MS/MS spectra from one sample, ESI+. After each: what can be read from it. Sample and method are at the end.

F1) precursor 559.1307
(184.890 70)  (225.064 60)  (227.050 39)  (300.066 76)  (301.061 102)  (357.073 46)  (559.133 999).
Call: Likely siloxane background ion. A better scan would help confirm this. Estimated probability 0.93. Elutes at 8.5 min.

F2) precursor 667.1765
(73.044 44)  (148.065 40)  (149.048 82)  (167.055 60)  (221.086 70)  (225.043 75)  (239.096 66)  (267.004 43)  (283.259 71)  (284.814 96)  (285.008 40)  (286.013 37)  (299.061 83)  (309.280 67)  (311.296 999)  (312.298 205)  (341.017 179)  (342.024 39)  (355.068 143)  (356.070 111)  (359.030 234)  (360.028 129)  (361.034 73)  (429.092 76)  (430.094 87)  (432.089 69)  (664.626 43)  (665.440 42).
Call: Likely siloxane background ion. Estimated probability 0.95. Elutes at 9.5 min.

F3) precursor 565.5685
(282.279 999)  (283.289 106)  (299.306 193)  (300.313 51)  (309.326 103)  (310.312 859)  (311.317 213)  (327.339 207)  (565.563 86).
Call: Likely N-[2-(hexadecanoylamino)ethyl]octadecanamide, CCCCCCCCCCCCCCCCCC(=O)NCCNC(=O)CCCCCCCCCCCCCCC or a close isomer (C36H72N2O2, [M+H]+). Likely class: Fatty Acyls. Estimated probability 0.73. Elutes at 9.8 min.
Peak assignments: 565.563 = C36H73N2O2+ precursor | 310.312 = C20H40NO+ | 309.326 = C20H41N2+ | 299.306 = C18H39N2O+ | 282.279 = C18H36NO+
Chance of each structure for C36H72N2O2 [M+H]+: N-[2-(hexadecanoylamino)ethyl]octadecanamide, CCCCCCCCCCCCCCCCCC(=O)NCCNC(=O)CCCCCCCCCCCCCCC, p=0.73 | not listed, p=0.27

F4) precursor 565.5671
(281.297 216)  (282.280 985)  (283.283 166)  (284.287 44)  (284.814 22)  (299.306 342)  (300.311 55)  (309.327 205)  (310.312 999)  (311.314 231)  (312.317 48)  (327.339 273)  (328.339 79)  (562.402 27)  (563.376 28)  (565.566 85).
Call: Ion formula probably C36H73N2O2+. This spectrum alone may not be enough to confirm it. Elutes at 9.8 min.

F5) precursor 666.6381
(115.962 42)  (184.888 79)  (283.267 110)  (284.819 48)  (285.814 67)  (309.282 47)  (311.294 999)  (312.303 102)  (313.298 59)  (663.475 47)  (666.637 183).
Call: Likely siloxane background ion. A better scan would help confirm this. Estimated probability 0.93. Elutes at 9.5 min.

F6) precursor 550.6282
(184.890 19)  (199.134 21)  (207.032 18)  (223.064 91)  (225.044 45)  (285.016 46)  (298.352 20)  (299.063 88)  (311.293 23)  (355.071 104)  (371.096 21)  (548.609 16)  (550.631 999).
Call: Likely siloxane background ion. Estimated probability 0.95. Elutes at 8.5 min.

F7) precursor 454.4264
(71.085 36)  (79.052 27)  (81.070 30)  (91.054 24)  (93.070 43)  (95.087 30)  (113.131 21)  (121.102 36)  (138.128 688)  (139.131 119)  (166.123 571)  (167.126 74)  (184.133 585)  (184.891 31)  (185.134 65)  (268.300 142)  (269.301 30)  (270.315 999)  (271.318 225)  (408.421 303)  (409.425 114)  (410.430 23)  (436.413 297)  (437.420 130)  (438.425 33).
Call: Tentatively 10-(octadecylamino)-10-oxodecanoic acid, CCCCCCCCCCCCCCCCCCNC(=O)CCCCCCCCC(=O)O or a related isomer (C28H55NO3, [M+H]+). Likely class: Fatty Acyls. Estimated probability 0.69. Elutes at 9.2 min.
Peak assignments: 408.421 = C27H54NO+ (loss of CH2O2) | 270.315 = C18H40N+ | 268.300 = C18H38N+ | 184.133 = C10H18NO2+ | 166.123 = C10H16NO+ | 138.128 = C9H16N+ | 93.070 = C7H9+
Chance of each structure for C28H55NO3 [M+H]+: 10-(octadecylamino)-10-oxodecanoic acid, CCCCCCCCCCCCCCCCCCNC(=O)CCCCCCCCC(=O)O, p=0.69 | not listed, p=0.31

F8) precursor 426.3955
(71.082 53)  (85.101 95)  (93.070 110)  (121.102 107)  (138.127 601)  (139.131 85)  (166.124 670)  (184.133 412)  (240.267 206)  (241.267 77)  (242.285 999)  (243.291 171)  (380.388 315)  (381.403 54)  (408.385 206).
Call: Mass differences fit H2O to 408.385. Fragments with one fitting formula: 93.070 C7H9+, 85.101 C6H13+. No confident formula. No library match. Elutes at 8.7 min.

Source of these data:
Organism: Acinonyx jubatus
MS platform: maXis
Preparation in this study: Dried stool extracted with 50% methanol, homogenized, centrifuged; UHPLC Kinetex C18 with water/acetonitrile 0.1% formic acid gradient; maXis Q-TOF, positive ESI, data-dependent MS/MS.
This injection: time: day 5 of diet change; material: feces; health: healthy
Project: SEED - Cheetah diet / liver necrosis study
